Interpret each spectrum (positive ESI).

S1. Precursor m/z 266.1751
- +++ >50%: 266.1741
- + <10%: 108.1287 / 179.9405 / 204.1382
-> C15H24NO3+; most likely C15H23NO3 as [M+H]+. No structure assigned. Retention time: 2.3 min.
Peaks:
204.1382 C13H18NO+ (loss of C2H6O2)
266.1741 precursor

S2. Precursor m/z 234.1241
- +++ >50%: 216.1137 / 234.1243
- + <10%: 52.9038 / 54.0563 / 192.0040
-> C12H16N3O2+; most likely C12H15N3O2 as [M+H]+. No structure assigned. A better scan would help confirm this. Retention time: 2.3 min.
Peaks:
216.1137 C12H14N3O+ (loss of H2O)
234.1243 precursor

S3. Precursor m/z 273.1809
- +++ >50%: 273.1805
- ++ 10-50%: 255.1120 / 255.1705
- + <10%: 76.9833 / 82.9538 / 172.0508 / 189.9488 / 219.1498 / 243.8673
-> Best ion formula, uncertain: C13H25N2O4+. Retention time: 2.4 min.

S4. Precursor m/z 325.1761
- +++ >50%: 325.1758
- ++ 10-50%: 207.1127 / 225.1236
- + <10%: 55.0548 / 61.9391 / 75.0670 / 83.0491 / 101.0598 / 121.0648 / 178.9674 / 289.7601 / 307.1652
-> Best ion formula, uncertain: C16H25N2O5+. Retention time: 2.4 min.
Peaks:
55.0548 C4H7+
83.0491 C5H7O+
101.0598 C5H9O2+
121.0648 C8H9O+
207.1127 C11H15N2O2+
225.1236 C11H17N2O3+
307.1652 C16H23N2O4+ (loss of H2O)
325.1758 precursor

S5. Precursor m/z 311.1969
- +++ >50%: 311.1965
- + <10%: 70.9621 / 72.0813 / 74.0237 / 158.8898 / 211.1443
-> Best ion formula, uncertain: C16H27N2O4+. A better scan would help confirm this. Retention time: 2.4 min.
Peaks:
72.0813 C4H10N+
74.0237 C2H4NO2+
211.1443 C11H19N2O2+
311.1965 precursor

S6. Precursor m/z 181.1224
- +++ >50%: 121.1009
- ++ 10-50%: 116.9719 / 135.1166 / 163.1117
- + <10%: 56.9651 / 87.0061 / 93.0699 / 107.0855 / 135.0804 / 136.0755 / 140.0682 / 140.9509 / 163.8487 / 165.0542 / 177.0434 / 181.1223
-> C11H17O2+; most likely C11H16O2 as [M+H]+. No structure assigned. Retention time: 2.5 min.
Peaks:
93.0699 C7H9+ (loss of C4H8O2)
107.0855 C8H11+ (loss of C3H6O2)
121.1009 C9H13+ (loss of C2H4O2)
135.0804 C9H11O+ (loss of C2H6O)
135.1166 C10H15+ (loss of CH2O2)
163.1117 C11H15O+ (loss of H2O)
181.1223 precursor
Candidates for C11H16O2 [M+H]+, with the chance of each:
Dihydroactinidiolide, CC1(C)CCCC2(C)OC(=O)C=C12 (0.30)
5,6,7a-trimethyl-3,3a,4,7-tetrahydro-1-benzofuran-2-one, CC1=C(C)CC2(C)OC(=O)CC2C1 (0.08)
O=C1CC2CCCC3CCCC32O1 (0.05)
6,6,8-trimethyl-2-oxabicyclo[3.3.1]non-7-en-3-one, CC1=CC(C)(C)C2CC(=O)OC1C2 (0.04)
7-oxatricyclo[4.3.3.01,6]dodecan-8-one, O=C1CC23CCCCC2(CCC3)O1 (0.03)
something else (0.50)

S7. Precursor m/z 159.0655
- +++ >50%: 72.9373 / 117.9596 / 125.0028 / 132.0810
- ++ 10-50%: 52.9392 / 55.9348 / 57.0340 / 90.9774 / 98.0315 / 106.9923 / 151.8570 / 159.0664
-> Best ion formula, uncertain: C7H11O4+. A better scan would help confirm this. Much of the strong signal is not assigned to this ion. Retention time: 2.2 min.

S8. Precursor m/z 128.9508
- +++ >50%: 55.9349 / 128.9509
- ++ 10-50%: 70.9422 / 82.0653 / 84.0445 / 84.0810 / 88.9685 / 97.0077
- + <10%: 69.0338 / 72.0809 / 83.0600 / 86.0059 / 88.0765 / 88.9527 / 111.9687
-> Likely inorganic or metal-containing ion. Retention time: 2.4 min.

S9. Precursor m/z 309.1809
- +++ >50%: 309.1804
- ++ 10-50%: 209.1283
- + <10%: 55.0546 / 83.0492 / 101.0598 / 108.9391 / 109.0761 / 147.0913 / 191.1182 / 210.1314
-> Best ion formula, uncertain: C16H25N2O4+. Retention time: 2.3 min.
Peaks:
55.0546 C4H7+
83.0492 C5H7O+
101.0598 C5H9O2+
109.0761 C6H9N2+
147.0913 C9H11N2+
191.1182 C11H15N2O+
209.1283 C11H17N2O2+
309.1804 precursor

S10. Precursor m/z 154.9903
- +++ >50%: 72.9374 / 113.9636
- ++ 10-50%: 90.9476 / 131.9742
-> Likely inorganic or metal-containing ion. Retention time: 2.3 min.

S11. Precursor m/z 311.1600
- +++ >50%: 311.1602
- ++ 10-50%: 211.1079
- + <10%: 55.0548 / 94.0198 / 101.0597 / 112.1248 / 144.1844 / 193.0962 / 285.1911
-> Best ion formula, uncertain: C15H23N2O5+. A better scan would help confirm this. Retention time: 2.3 min.
Peaks:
55.0548 C4H7+
101.0597 C5H9O2+
193.0962 C10H13N2O2+
211.1079 C10H15N2O3+
311.1602 precursor

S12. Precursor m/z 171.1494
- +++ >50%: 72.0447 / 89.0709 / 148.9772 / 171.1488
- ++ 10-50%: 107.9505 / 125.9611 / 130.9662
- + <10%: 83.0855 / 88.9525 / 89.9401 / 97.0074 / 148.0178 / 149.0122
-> Best ion formula, uncertain: C9H19N2O+. Retention time: 2.1 min.

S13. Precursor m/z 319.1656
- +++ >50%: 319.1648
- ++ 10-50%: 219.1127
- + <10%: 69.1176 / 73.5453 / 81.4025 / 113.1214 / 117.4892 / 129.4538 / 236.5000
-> C17H23N2O4+; most likely C17H22N2O4 as [M+H]+. No structure assigned. A better scan would help confirm this. Retention time: 2.2 min.
Peaks:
219.1127 C12H15N2O2+
319.1648 precursor

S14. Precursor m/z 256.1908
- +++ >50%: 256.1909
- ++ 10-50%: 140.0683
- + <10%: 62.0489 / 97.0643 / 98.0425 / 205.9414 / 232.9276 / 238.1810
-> Ion formula C14H26NO3+; adduct and structure open. A better scan would help confirm this. Retention time: 2.1 min.

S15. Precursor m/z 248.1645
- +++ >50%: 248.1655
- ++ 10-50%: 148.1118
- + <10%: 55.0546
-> C15H22NO2+; most likely C15H21NO2 as [M+H]+. No structure assigned. Retention time: 2.4 min.
Peaks:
55.0546 C4H7+
148.1118 C10H14N+
248.1655 precursor

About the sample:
Source: Rattus
Acquired on: Q Exactive
Preparation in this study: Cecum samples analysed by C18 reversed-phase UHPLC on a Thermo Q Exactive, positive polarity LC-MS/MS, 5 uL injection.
Material: cecum
Method: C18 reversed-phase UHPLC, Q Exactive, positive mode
Study: SEED - Rat Cecum
